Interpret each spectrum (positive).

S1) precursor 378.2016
116.0710,100 C5H10NO2+ / 136.0759,25 C8H10NO+ / 233.1289,19 C13H17N2O2+ / 235.1441,51 C13H19N2O2+ / 236.1499,10 / 261.1246,32 C14H17N2O3+
263.1387,86 C14H19N2O3+ / 264.1375,14 C18H18NO+ / 376.1873,30 / 378.2021,16 C19H28N3O5+ precursor
Which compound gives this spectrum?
Tentatively Tyr-Val-Pro, CC(C)C(NC(=O)C(N)Cc1ccc(O)cc1)C(=O)N1CCCC1C(=O)O or a related isomer (C19H27N3O5, [M+H]+). (p = 0.66). Elutes at 1.8 min.
Structure candidates for C19H27N3O5 [M+H]+, most likely first: Tyr-Val-Pro, CC(C)C(NC(=O)C(N)Cc1ccc(O)cc1)C(=O)N1CCCC1C(=O)O (66%) | Val-Tyr-Pro, CC(C)C(N)C(=O)NC(Cc1ccc(O)cc1)C(=O)N1CCCC1C(=O)O (12%) | something else (22%)

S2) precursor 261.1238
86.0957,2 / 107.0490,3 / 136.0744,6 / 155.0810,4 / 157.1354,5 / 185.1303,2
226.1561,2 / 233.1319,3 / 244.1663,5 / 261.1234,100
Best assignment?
Likely cyclo(tyrosyl-prolyl), O=C1NC(Cc2ccc(O)cc2)C(=O)N2CCCC12 or a close isomer (C14H16N2O3, [M+H]+). Elutes at 1.9 min.

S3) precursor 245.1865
86.0963,41 C5H12N+ / 87.0979,2 / 130.0502,1 / 132.1034,3 C6H14NO2+ / 198.1280,1 / 199.1823,3 C11H23N2O+ (loss of CH2O2)
226.1287,1 / 227.1767,1 / 245.1865,100 C12H25N2O3+ precursor
Best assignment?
Likely H-Ile-Leu-OH, CCC(C)C(N)C(=O)NC(CC(C)C)C(=O)O or a close isomer (C12H24N2O3, [M+H]+). (p = 0.79). Elutes at 2.1 min.
Structure candidates for C12H24N2O3 [M+H]+, most likely first: Leucylleucine, CC(C)CC(N)C(=O)NC(CC(C)C)C(=O)O (30%) | H-Leu-Ile-OH, CCC(C)C(NC(=O)C(N)CC(C)C)C(=O)O (8%) | H-Ile-Leu-OH, CCC(C)C(N)C(=O)NC(CC(C)C)C(=O)O (6%) | Isoleucylisoleucine, CCC(C)C(N)C(=O)NC(C(=O)O)C(C)CC (4%) | something else (52%)

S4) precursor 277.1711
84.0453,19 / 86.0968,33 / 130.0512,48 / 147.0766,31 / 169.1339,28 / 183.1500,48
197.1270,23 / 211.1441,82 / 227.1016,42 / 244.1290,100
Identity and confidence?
Small ions: 86.0968 C5H12N+, 84.0453 C4H6NO+. No formula scored well. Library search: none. Elutes at 2.4 min.

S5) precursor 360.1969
104.0533,9 C4H10NS+ / 116.0722,9 C5H10NO2+ / 201.1075,5 C9H17N2OS+ / 217.1313,8 C13H17N2O+ / 229.1017,12 / 229.1555,67 C11H21N2O3+
230.1563,6 / 245.1322,7 C11H21N2O2S+ / 330.2067,6 / 360.1955,100 C16H30N3O4S+ precursor
Best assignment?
C16H30N3O4S+; most likely C16H29N3O4S as [M+H]+. No structure assigned. (p = 0.90). Elutes at 2.4 min.
Structure candidates for C16H29N3O4S [M+H]+, most likely first: Met-Pro-Ile, CCC(C)C(NC(=O)C1CCCN1C(=O)C(N)CCSC)C(=O)O (26%) | Met-Pro-Leu, CSCCC(N)C(=O)N1CCCC1C(=O)NC(CC(C)C)C(=O)O (21%) | something else (53%)

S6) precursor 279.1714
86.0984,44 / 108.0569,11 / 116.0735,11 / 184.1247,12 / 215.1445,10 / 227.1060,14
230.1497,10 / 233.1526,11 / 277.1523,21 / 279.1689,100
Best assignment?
Tentative composition C15H23N2O3+. A better scan would help confirm this. Elutes at 2.4 min.

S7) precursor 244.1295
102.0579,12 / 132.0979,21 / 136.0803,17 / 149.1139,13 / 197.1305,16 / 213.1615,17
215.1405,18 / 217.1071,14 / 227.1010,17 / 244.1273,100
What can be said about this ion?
Tentative composition C10H18N3O4+. A better scan would help confirm this. Elutes at 2.6 min.

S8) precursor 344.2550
86.0976,14 C5H12N+ / 185.1660,67 C10H21N2O+ / 199.1804,26 C11H23N2O+ / 213.1607,100 C11H21N2O2+ / 214.1665,24 / 227.1751,35 C12H23N2O2+
229.1550,26 C11H21N2O3+ / 231.1726,21 / 342.2373,28 / 344.2550,38 C17H34N3O4+ precursor
What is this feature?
Tentatively Ile-Val-Leu, CCC(C)C(N)C(=O)NC(C(=O)NC(CC(C)C)C(=O)O)C(C)C or a related isomer (C17H33N3O4, [M+H]+). (p = 0.50). Elutes at 2.6 min.

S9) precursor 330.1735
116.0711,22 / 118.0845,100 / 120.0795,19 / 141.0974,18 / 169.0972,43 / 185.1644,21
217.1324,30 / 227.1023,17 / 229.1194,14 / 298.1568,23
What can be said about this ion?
Small ions: 118.0845 C5H12NO2+, 116.0711 C5H10NO2+. No formula scored well. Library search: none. Elutes at 3.0 min.

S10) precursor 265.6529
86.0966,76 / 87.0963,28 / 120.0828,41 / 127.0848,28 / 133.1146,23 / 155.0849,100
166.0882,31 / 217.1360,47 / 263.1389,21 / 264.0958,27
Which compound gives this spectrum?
No formula scored well. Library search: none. Elutes at 3.1 min.

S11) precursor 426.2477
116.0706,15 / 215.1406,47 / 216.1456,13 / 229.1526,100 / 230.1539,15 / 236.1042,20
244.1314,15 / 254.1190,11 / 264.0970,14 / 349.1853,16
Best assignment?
Small ions: 116.0706 C5H10NO2+. No formula scored well. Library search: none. Elutes at 3.2 min.

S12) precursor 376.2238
106.0664,6 C7H8N+ / 174.1287,53 C12H16N+ / 175.1334,6 / 217.1328,11 C13H17N2O+ / 229.1575,5 C16H21O+ / 231.1495,21 C14H19N2O+
259.1454,12 C15H19N2O2+ / 263.1390,56 C14H19N2O3+ / 264.1460,8 / 376.2225,100 C20H30N3O4+ precursor
Best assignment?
Tentative composition C20H30N3O4+. Likely class: Carboxylic acids and derivatives. (p = 0.88). Elutes at 3.6 min.

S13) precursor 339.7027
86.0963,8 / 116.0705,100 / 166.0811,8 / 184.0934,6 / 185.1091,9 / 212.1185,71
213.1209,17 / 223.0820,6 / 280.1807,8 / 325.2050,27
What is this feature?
Small ions: 116.0705 C5H10NO2+, 86.0963 C5H12N+. No formula scored well. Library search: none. Elutes at 3.7 min.

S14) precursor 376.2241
116.0766,23 / 174.1299,33 / 231.1539,30 / 235.1527,19 / 244.1625,33 C11H22N3O3+ / 245.1203,49
251.1421,22 C18H19O+ / 263.1394,73 C14H19N2O3+ / 301.1326,26 / 376.2227,100 C20H30N3O4+ precursor
Which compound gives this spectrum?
Tentative composition C20H30N3O4+. A better scan would help confirm this. (p = 0.81). Elutes at 3.8 min.

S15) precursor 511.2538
227.1181,53 C14H15N2O+ / 228.1207,6 / 229.1545,26 C11H21N2O3+ / 255.1128,100 C15H15N2O2+ / 256.1169,21 / 283.1073,88 C16H15N2O3+
284.1114,16 / 380.1599,31 / 381.1606,7 / 511.2537,5 C27H35N4O6+ precursor
What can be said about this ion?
Tentative composition C27H35N4O6+. (p = 0.64). Elutes at 3.9 min.

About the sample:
Instrument: maXis
This injection: material: bacterial culture supernatant extract; medium: Tryptic Soy Broth; setting: healthy human skin isolate; run type: medium control; extract: methanol
Study: Staphylococcus healthy skin isolates
Repository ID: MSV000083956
